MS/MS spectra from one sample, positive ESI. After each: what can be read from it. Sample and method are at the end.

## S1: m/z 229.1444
81.071 : 11 C6H9+ | 83.086 : 8 C6H11+ | 95.087 : 12 C7H11+ | 109.066 : 5 C7H9O+ | 109.102 : 100 C8H13+ | 119.086 : 8 C9H11+
123.081 : 10 C8H11O+ | 123.118 : 4 C9H15+ | 137.060 : 9 | 137.097 : 8 C9H13O+ | 151.076 : 8 C9H11O2+ | 155.107 : 15 C9H15O2+
169.086 : 10 C9H13O3+ | 173.118 : 39 C9H17O3+ | 187.060 : 7 | 187.097 : 7 C9H15O4+ | 187.134 : 5 C10H19O3+ | 229.145 : 82 C12H21O4+ precursor
Interpretation: Ion C12H21O4+, likely [M+H]+ of C12H20O4; structure open. Confidence 0.75. Elutes at 20.0 min. Energy setting: 25.

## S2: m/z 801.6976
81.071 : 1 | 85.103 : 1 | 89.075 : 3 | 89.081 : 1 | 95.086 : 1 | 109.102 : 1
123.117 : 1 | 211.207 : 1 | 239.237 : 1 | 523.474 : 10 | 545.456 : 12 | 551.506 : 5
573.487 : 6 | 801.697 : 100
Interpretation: Composition C49H94NaO6+; not identified further. Elutes at 19.9 min. Energy setting: 25.

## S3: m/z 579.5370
81.071 : 12 C6H9+ | 83.087 : 11 C6H11+ | 85.102 : 13 C6H13+ | 95.086 : 19 C7H11+ | 97.102 : 10 C7H13+ | 99.118 : 1 C7H15+
109.102 : 12 C8H13+ | 111.118 : 4 C8H15+ | 123.118 : 7 C9H15+ | 125.133 : 1 C9H17+ | 137.133 : 4 C10H17+ | 144.878 : 1
151.149 : 2 C11H19+ | 165.165 : 1 C12H21+ | 221.228 : 1 C16H29+ | 239.238 : 7 | 267.269 : 4 | 579.537 : 100 C37H71O4+ precursor
Interpretation: Ion C37H71O4+, likely [M+H-H2O]+ of C37H72O5; structure open. Class: Glycerolipids. Confidence 0.87. Elutes at 19.3 min. Energy setting: 25.

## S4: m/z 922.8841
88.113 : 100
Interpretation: Ion formula probably C58H116NO6+. Class: Glycerolipids. Confidence 0.72. Elutes at 19.3 min. Energy setting: 25.

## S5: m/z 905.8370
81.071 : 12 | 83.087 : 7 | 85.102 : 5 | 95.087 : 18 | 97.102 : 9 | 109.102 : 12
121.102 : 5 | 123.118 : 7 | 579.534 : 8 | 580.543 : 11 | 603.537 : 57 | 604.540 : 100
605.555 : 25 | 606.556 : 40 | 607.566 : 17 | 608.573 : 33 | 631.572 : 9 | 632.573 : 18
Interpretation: Composition C57H110NO6+; not identified further. The selected precursor is its M+1 isotope peak. Elutes at 19.9 min. Energy setting: 25.

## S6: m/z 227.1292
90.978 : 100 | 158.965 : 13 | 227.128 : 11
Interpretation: Ion formula probably C12H19O4+. Possibly formed in the source. Much of the strong signal is not assigned to this ion. The spectrum may be mixed. Elutes at 21.0 min. Energy setting: 25.

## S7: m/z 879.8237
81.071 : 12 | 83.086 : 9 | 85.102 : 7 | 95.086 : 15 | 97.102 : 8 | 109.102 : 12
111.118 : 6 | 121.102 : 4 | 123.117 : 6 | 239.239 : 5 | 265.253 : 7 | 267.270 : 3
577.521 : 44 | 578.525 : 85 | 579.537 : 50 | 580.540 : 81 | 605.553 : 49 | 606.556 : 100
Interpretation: Composition C55H108NO6+; not identified further. The selected precursor is its M+1 isotope peak. Elutes at 19.3 min. Energy setting: 25.

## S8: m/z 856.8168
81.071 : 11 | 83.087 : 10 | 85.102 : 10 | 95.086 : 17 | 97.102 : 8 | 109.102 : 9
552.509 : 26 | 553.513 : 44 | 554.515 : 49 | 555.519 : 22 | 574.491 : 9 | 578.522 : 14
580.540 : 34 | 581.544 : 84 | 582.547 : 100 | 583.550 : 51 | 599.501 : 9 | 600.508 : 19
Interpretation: Low-mass fragments fit 109.102 C8H13+, 97.102 C7H13+, 95.086 C7H11+, 85.102 C6H13+, 83.087 C6H11+, 81.071 C6H9+. The spectrum may be mixed. Elutes at 20.0 min. Energy setting: 25.

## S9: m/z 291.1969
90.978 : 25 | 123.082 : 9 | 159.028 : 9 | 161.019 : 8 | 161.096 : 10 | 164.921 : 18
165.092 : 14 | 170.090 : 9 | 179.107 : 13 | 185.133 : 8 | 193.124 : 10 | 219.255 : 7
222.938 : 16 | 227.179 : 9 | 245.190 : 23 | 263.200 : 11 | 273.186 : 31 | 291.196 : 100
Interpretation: Low-mass fragments fit 123.082 C8H11O+. Elutes at 21.0 min. Energy setting: 25.

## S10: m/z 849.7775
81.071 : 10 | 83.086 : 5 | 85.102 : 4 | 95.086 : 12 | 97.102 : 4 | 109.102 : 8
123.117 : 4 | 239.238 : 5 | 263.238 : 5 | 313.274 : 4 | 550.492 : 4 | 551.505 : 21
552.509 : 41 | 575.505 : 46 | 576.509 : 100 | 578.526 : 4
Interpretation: Composition C53H102NO6+; not identified further. The selected precursor is its M+1 isotope peak. Elutes at 19.9 min. Energy setting: 25.

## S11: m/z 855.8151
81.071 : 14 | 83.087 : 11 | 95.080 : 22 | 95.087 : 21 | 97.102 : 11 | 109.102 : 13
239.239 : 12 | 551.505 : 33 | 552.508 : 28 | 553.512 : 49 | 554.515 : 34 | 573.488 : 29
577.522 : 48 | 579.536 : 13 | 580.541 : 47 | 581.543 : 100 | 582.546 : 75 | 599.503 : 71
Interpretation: Composition C52H107N2O6+; not identified further. Another ion of the same compound would help confirm this. The spectrum may be mixed. Elutes at 19.5 min. Energy setting: 25.

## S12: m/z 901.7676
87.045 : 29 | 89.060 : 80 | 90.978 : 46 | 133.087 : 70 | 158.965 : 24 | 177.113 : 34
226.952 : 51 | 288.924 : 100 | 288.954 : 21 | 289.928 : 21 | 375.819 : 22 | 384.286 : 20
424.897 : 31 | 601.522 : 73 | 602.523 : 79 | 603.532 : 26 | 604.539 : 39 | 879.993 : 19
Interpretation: Composition C55H106KO6+; not identified further. Another ion of the same compound would help confirm this. Elutes at 20.6 min. Energy setting: 25.

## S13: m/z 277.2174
81.071 : 7 C6H9+ | 93.071 : 7 C7H9+ | 95.086 : 8 C7H11+ | 107.086 : 6 C8H11+ | 109.102 : 7 C8H13+ | 119.086 : 11 C9H11+
121.102 : 7 C9H13+ | 133.102 : 15 C10H13+ | 135.117 : 9 C10H15+ | 147.118 : 9 C11H15+ | 149.133 : 5 C11H17+ | 161.133 : 7 C12H17+
165.092 : 10 C10H13O2+ | 231.211 : 22 | 241.196 : 10 C18H25+ | 249.222 : 12 | 259.207 : 17 | 277.217 : 100 C18H29O2+ precursor
Interpretation: Composition C18H29O2+; not identified further. Confidence 1.00. Elutes at 19.8 min. Energy setting: 25.

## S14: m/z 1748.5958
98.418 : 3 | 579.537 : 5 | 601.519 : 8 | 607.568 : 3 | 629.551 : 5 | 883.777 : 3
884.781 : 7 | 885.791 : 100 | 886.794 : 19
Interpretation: Composition C110H212NaO12+; not identified further. Another ion of the same compound would help confirm this. Much of the strong signal is not assigned to this ion. Elutes at 20.0 min. Energy setting: 25.

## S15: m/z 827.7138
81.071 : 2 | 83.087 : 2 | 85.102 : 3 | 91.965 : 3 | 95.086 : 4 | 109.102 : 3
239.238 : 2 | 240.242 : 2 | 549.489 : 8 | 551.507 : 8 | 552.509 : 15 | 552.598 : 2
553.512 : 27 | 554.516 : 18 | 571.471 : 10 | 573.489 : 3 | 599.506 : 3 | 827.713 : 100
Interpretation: Composition C51H96NaO6+; not identified further. Elutes at 19.9 min. Energy setting: 25.

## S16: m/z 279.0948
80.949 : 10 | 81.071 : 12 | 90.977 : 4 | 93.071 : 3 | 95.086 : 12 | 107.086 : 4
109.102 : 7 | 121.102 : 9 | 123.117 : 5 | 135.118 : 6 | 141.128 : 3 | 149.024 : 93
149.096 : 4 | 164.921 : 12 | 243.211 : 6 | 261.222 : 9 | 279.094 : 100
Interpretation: Ion formula probably C18H16OP+. A better scan would help confirm this. The spectrum may be mixed. Elutes at 20.8 min. Energy setting: 25.

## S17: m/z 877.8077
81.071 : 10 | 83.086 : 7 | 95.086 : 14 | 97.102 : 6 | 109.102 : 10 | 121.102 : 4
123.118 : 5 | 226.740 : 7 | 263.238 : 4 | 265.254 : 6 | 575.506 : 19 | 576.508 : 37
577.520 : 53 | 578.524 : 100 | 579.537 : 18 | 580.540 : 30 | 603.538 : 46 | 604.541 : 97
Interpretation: Composition C55H106NO6+; not identified further. The selected precursor is its M+1 isotope peak. Elutes at 20.3 min. Energy setting: 25.

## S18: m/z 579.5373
81.071 : 10 C6H9+ | 83.086 : 9 C6H11+ | 85.102 : 11 C6H13+ | 95.086 : 16 C7H11+ | 97.102 : 8 C7H13+ | 99.118 : 1 C7H15+
109.102 : 11 C8H13+ | 111.118 : 3 C8H15+ | 123.118 : 7 C9H15+ | 125.134 : 1 C9H17+ | 137.133 : 3 C10H17+ | 144.877 : 1
144.891 : 1 | 151.149 : 1 C11H19+ | 165.165 : 1 C12H21+ | 239.238 : 6 | 267.269 : 4 | 579.537 : 100 C37H71O4+ precursor
Interpretation: Ion C37H71O4+, likely [M+H-H2O]+ of C37H72O5; structure open. Class: Glycerolipids. Confidence 0.87. Elutes at 20.0 min. Energy setting: 25.

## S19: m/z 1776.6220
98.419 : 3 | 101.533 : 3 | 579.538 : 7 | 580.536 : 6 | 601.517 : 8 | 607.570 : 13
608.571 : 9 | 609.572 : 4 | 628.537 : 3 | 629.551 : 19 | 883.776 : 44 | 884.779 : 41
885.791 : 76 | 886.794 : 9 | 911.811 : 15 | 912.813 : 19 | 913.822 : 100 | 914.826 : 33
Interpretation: Ion formula probably C112H216NaO12+. Another ion of the same compound would help confirm this. Much of the strong signal is not assigned to this ion. Elutes at 19.4 min. Energy setting: 25.

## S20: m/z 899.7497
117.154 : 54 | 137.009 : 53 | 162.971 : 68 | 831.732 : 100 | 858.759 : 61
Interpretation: Composition C55H104KO6+; not identified further. Another ion of the same compound would help confirm this. Elutes at 20.0 min. Energy setting: 25.

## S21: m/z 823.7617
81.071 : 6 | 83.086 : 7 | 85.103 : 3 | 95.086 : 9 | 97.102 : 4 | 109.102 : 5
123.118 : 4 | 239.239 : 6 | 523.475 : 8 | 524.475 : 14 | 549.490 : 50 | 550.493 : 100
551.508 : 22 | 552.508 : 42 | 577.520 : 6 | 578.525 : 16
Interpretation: Composition C51H100NO6+; not identified further. The selected precursor is its M+1 isotope peak. Elutes at 19.9 min. Energy setting: 25.

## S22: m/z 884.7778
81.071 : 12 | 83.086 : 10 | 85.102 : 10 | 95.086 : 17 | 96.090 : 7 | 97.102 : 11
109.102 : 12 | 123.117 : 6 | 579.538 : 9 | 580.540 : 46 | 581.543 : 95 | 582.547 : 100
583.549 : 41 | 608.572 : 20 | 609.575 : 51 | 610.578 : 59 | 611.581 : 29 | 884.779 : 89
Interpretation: Composition C55H104NaO6+; not identified further. The selected precursor is its M+1 isotope peak. The spectrum may be mixed. Elutes at 19.3 min. Energy setting: 25.

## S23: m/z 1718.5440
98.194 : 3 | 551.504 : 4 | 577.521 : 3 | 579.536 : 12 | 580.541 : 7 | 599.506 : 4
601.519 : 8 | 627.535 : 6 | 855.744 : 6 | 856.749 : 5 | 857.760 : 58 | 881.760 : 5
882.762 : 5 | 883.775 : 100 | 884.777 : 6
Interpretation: Ion formula probably C110H205O12+. Another ion of the same compound would help confirm this. Much of the strong signal is not assigned to this ion. Elutes at 20.0 min. Energy setting: 25.

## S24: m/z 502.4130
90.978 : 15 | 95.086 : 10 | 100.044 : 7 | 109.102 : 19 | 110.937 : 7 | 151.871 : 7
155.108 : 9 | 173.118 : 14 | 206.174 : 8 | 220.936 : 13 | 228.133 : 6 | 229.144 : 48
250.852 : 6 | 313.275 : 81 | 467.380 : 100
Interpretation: Ion formula probably C28H56NO6+. The call may need more than this one scan. Elutes at 20.8 min. Energy setting: 25.

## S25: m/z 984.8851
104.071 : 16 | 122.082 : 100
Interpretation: Low-mass fragments fit 122.082 C4H12NO3+, 104.071 C4H10NO2+. Elutes at 19.3 min. Energy setting: 25.

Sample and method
Organism: Mus musculus
Acquired on: Thermo Q Exactive Plus Orbitrap
Genotype: LBP overexpression knock-in (LBP KI/KI)
Material: liver
Treatment: normal diet
Method: positive mode, reversed phase C18
Time: 16 weeks
Sample: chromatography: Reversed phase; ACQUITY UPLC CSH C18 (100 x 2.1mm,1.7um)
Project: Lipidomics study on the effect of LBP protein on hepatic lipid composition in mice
